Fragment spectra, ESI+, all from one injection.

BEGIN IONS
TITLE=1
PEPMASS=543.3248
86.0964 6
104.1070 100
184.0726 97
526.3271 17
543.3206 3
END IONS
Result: Low-mass fragments fit 104.1070 C5H14NO+, 86.0964 C5H12N+.

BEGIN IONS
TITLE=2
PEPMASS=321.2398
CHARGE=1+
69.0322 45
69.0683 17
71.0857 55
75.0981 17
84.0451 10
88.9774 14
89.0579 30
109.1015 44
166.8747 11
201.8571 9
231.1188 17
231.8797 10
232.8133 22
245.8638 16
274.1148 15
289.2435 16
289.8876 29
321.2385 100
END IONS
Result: Low-mass fragments fit 109.1015 C8H13+, 84.0451 C4H6NO+, 71.0857 C5H11+.

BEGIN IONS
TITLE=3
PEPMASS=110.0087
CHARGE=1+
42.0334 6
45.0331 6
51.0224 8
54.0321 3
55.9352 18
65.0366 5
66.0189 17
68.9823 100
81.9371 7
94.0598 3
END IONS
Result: Likely inorganic or metal-containing ion. Confidence 0.80.

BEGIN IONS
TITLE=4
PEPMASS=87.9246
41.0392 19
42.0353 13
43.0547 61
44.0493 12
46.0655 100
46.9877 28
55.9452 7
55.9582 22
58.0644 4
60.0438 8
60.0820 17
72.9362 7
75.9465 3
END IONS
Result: Not annotated.

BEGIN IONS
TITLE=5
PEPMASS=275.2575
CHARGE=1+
41.0383 4 C3H5+
43.0545 14 C3H7+
45.0341 100 C2H5O+
57.0706 57 C4H9+
58.0719 6
63.0423 5
67.0526 6
71.0855 16 C5H11+
85.1015 15 C6H13+
86.0948 5
89.0597 40
97.0657 6
106.0847 5
166.8720 8
182.0027 5
195.8871 8
211.9171 7
237.9873 14
END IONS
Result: [M+H]+ of C16H34O3; probably 2-(2-dodecoxyethoxy)ethanol, CCCCCCCCCCCCOCCOCCO or a near isomer. Class: Organooxygen compounds. Confidence 0.71.
Candidates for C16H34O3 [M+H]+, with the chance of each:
  0.71 2-(2-dodecoxyethoxy)ethanol, CCCCCCCCCCCCOCCOCCO
  0.29 not listed

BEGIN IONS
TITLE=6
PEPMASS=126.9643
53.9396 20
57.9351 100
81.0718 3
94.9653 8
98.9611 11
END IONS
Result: Likely inorganic or metal-containing ion. Confidence 0.80.

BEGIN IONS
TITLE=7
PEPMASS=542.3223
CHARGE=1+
56.0493 5 C3H6N+
79.0539 8 C6H7+
86.0962 9 C5H12N+
87.0445 5 C4H7O2+
104.1068 100 C5H14NO+
105.1100 4
146.9823 8 C2H5NaO4P+
206.0194 3
207.0462 4
257.8769 4
337.2715 6
422.7822 5
483.2484 83 C23H41NaO7P+ (C3H9N lost)
484.2462 16
490.7168 4
493.2133 3
500.2698 5
542.3204 73 C26H50NNaO7P+ (precursor)
END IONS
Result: Ion C26H50NNaO7P+, likely [M+Na]+ of C26H50NO7P; structure open. Confidence 0.94.

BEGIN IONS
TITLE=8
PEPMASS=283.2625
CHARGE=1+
43.0184 45 C2H3O+
43.0556 22
55.0538 46 C4H7+
57.0339 19 C3H5O+
57.0694 58 C4H9+
69.0694 41 C5H9+
71.0492 54 C4H7O+
71.0859 48 C5H11+
81.0693 55 C6H9+
83.0855 100 C6H11+
88.9530 23
95.0861 48 C7H11+
123.1156 19 C9H15+
129.0904 38 C7H13O2+
135.1156 37 C10H15+
147.1177 18
149.1322 38 C11H17+
250.9431 18
END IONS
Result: Tentatively the lipid FA 18:1 (C18H34O2, [M+H]+). Confidence 0.53.

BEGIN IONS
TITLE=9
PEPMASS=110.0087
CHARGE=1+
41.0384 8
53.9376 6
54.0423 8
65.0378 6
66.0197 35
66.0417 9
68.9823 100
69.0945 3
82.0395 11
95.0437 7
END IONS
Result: Neutral losses: CO2 to 66.0197.

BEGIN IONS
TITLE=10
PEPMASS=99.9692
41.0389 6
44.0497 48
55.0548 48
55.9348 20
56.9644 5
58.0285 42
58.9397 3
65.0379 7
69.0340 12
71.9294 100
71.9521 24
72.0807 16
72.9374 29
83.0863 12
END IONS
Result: No confident match or formula.

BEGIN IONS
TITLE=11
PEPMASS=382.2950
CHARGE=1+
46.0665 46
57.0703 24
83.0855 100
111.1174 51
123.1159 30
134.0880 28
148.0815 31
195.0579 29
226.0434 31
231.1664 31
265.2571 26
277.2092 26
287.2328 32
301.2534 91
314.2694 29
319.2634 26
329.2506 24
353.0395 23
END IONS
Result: Composition C22H40NO4+; not identified further.

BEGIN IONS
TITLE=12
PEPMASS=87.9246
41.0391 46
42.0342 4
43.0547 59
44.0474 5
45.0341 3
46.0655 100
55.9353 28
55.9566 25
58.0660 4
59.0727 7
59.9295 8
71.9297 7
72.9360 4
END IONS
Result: Not annotated.

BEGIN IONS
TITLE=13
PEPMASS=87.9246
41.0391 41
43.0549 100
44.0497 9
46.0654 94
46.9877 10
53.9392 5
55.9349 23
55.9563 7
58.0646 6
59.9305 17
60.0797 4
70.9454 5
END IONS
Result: Neutral losses: CO to 59.9305.

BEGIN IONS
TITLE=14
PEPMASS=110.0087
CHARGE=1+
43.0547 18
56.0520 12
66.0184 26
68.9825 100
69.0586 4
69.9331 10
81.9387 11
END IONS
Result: Likely inorganic or metal-containing ion. Confidence 0.80.

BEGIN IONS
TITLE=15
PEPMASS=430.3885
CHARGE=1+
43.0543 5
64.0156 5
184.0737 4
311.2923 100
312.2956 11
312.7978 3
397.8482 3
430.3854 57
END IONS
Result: Tentative formulas, best first: C25H52NO4+ (40% of fragment height). Under C25H52NO4+: peaks explained: 311.2923 C20H39O2+, 43.0543 C3H7+.

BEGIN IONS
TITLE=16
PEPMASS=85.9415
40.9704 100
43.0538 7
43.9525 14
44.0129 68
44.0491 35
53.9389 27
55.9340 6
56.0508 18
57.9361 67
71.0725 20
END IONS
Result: Likely inorganic or metal-containing ion. Confidence 0.80.

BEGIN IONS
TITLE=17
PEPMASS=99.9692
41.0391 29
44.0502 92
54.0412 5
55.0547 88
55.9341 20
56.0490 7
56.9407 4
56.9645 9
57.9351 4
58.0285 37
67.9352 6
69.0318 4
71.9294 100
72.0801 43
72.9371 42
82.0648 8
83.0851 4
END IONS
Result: Unassigned.

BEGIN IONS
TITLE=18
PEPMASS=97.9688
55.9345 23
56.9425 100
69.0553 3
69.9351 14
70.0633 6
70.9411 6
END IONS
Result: Likely inorganic or metal-containing ion. Confidence 0.80.

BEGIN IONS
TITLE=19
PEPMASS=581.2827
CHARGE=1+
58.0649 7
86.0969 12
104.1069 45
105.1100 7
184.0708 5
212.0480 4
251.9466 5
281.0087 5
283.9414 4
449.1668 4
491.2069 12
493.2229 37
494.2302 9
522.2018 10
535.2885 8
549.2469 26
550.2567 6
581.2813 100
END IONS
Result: Low-mass fragments fit 104.1069 C5H14NO+, 86.0969 C5H12N+, 58.0649 C3H8N+.

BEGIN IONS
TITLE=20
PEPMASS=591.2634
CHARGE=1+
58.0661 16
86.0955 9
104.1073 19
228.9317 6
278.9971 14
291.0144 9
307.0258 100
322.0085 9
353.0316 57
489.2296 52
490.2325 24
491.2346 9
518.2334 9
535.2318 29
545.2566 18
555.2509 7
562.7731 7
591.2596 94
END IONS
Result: Neutral losses: CH2O2 to 545.2566. Low-mass fragments fit 104.1073 C5H14NO+, 86.0955 C5H12N+.

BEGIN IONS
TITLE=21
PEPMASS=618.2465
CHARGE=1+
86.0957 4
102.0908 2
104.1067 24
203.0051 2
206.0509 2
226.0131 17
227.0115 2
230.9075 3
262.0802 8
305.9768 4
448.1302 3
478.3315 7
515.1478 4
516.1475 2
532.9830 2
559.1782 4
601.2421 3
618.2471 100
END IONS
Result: Low-mass fragments fit 104.1067 C5H14NO+, 86.0957 C5H12N+.

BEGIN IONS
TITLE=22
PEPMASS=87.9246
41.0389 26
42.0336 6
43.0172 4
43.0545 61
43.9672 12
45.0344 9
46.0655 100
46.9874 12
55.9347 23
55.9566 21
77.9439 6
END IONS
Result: Unknown.

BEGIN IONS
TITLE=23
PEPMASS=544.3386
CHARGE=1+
81.0702 4 C6H9+
84.0885 9
86.0600 6 C4H8NO+
86.0958 20 C5H12N+
95.0852 6 C7H11+
104.1068 15 C5H14NO+
146.9820 45 C2H5NaO4P+
147.9843 8
184.0714 26 C9H12O4+•
185.0809 5 C9H13O4+
258.1368 5
339.2861 11 C19H40NaO3+
361.2609 4
435.8617 4
485.2622 85 C23H43NaO7P+ (C3H9N lost)
486.2616 9
486.3521 4
544.3345 100 C26H52NNaO7P+ (precursor)
END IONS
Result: Likely the lipid LPC 18:1 (C26H52NO7P, [M+Na]+). Confidence 0.77.

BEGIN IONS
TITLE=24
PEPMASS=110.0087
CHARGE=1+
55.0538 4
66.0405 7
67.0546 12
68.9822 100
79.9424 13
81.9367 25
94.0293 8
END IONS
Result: Likely inorganic or metal-containing ion. Confidence 0.80.

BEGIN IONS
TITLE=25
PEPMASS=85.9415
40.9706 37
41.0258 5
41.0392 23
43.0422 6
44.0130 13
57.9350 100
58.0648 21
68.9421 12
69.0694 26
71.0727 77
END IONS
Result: Unknown.

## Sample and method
Sample origin: Homo sapiens
Acquired on: 6545 Q-TOF LC/MS
Data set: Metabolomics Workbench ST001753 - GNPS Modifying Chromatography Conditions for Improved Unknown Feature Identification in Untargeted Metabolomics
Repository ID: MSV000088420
